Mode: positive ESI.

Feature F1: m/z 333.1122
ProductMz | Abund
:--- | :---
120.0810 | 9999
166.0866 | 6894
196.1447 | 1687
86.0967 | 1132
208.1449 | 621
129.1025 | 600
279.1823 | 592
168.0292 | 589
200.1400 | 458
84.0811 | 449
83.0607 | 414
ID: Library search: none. No confident formula. Small ions: 166.0866 C9H12NO2+, 129.1025 C6H13N2O+, 120.0810 C8H10N+, 86.0967 C5H12N+. Possible markers: 120.0810 (phenylalanine immonium). It comes off at 35 s.

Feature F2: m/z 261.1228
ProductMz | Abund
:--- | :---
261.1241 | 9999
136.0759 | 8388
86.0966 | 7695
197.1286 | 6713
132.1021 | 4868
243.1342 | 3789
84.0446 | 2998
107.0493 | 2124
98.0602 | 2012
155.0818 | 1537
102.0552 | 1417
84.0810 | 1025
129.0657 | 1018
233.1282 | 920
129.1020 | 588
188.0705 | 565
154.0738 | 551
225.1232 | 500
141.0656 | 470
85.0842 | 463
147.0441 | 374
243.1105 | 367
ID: [M+H]+ of C14H16N2O3; probably cyclo(tyrosyl-prolyl), O=C1NC(Cc2ccc(O)cc2)C(=O)N2CCCC12 or a near isomer. Class: Carboxylic acids and derivatives. Estimated probability 0.86. It comes off at 94 s.
Chance of each structure for C14H16N2O3 [M+H]+: cyclo(tyrosyl-prolyl), O=C1NC(Cc2ccc(O)cc2)C(=O)N2CCCC12 (86%); O=C1NC2CCCN(C2=O)C1Cc1ccc(O)cc1 (5%); not listed (9%)
Fragment ions: 84.0446 = C4H6NO+ (loss of C10H11NO2); 84.0810 = C5H10N+ (loss of C9H7NO3); 86.0966 = C5H12N+ (loss of C9H5NO3); 98.0602 = C5H8NO+ (loss of C9H9NO2); 102.0552 = C4H8NO2+ (loss of C10H9NO); 107.0493 = C7H7O+ (loss of C7H10N2O2); 129.0657 = C5H9N2O2+ (loss of C9H8O); 129.1020 = C6H13N2O+ (loss of C8H4O2); 136.0759 = C8H10NO+ (loss of C6H7NO2); 141.0656 = C6H9N2O2+ (loss of C8H8O); 147.0441 = C9H7O2+ (loss of C5H10N2O); 155.0818 = C7H11N2O2+ (loss of C7H6O); 188.0705 = C11H10NO2+ (loss of C3H7NO); 233.1282 = C13H17N2O2+ (loss of CO); 261.1241 = C14H17N2O3+ (precursor)

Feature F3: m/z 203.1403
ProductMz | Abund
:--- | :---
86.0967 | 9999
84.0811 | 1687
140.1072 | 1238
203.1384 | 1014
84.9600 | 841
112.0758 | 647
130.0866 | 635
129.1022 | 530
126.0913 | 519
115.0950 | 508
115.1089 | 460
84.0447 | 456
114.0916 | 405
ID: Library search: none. No confident formula. Small ions: 140.1072 C8H14NO+, 130.0866 C6H12NO2+, 129.1022 C6H13N2O+, 126.0913 C7H12NO+, 112.0758 C6H10NO+, 86.0967 C5H12N+, 84.0811 C5H10N+. Possible markers: 86.0967 (leucine or isoleucine immonium), 84.0811 (lysine or pipecolate immonium). It comes off at 34 s.

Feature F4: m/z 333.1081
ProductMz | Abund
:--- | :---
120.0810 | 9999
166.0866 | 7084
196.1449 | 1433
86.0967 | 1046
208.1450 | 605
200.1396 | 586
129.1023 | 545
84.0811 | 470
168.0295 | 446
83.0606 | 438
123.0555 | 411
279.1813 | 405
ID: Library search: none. No confident formula. Small ions: 166.0866 C9H12NO2+, 129.1023 C6H13N2O+, 120.0810 C8H10N+, 86.0967 C5H12N+. Possible markers: 120.0810 (phenylalanine immonium). It comes off at 34 s.

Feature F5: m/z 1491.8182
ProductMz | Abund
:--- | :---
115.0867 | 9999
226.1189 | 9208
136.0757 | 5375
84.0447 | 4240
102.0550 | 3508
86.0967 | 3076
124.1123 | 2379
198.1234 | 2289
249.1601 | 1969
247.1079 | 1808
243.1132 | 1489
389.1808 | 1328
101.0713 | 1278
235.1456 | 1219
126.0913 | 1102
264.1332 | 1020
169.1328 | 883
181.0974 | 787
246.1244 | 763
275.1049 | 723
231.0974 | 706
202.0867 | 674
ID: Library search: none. No confident formula. Small ions: 136.0757 C8H10NO+, 126.0913 C7H12NO+, 124.1123 C8H14N+, 115.0867 C5H11N2O+, 102.0550 C4H8NO2+, 101.0713 C4H9N2O+, 86.0967 C5H12N+, 84.0447 C4H6NO+. Possible markers: 136.0757 (tyrosine immonium), 86.0967 (leucine or isoleucine immonium), 84.0447 (glutamate or glutamine fragment). It comes off at 313 s.

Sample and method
Organism or sample type: Bacillus subtilis
Instrument: Q Exactive
Title: Bacillus-Fungus interaction IV
Accession: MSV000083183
